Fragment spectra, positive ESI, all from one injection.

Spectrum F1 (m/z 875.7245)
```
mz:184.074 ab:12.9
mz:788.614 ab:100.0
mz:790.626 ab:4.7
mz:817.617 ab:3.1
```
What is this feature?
A weak lead: PC 41:1, C49H96NO8P, [M+NH4]+. Confidence 0.55. Eluted at 7.3 min.
Annotated peaks: 184.074 C5H15NO4P+; 788.614 C44H87NO8P+ (C5H13N lost); 790.626 C44H89NO8P+ (C5H11N lost)

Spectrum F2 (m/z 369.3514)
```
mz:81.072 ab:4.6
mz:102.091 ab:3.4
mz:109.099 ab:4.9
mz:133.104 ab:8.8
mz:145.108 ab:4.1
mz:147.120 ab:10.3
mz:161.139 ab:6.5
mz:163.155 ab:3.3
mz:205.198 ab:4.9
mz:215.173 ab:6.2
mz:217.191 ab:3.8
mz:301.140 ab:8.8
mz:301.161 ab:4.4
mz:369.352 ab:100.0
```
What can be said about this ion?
Tentative composition C27H45+. May be an in-source fragment. Eluted at 8.0 min.

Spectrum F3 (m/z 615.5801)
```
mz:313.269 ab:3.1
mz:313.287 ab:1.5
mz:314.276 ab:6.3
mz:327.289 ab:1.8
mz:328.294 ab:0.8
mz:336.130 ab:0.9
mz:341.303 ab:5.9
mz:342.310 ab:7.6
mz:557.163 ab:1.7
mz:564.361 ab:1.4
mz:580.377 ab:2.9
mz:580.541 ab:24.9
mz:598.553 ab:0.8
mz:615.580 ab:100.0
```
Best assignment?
Tentative composition C37H76NO5+. Eluted at 8.3 min.

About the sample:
Source given for the study: Homo sapiens
Study design: Plasma from patients in an intensive weight management clinic was profiled by untargeted metabolomics. Patients differed in glycemic status (normoglycemic, pre-diabetic, diabetic) and in the presence of neuropathy. The design supports comparing these groups.
Sample metadata: method: reversed-phase LC-MS QTOF positive mode; neuropathy: Neuropathy; clinical group: Diabetic
Title: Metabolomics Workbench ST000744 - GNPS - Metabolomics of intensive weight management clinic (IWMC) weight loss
